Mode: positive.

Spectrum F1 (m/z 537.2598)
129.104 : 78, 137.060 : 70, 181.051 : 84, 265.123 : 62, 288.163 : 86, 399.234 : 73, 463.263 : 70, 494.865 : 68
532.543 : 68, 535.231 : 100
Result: Ion formula probably C28H39O10+. What was isolated is the M+2 isotope of that ion. Retention time: 2.7 min.

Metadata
Organism: Homo sapiens
Acquired on: maXis
Material: skin swab
Study: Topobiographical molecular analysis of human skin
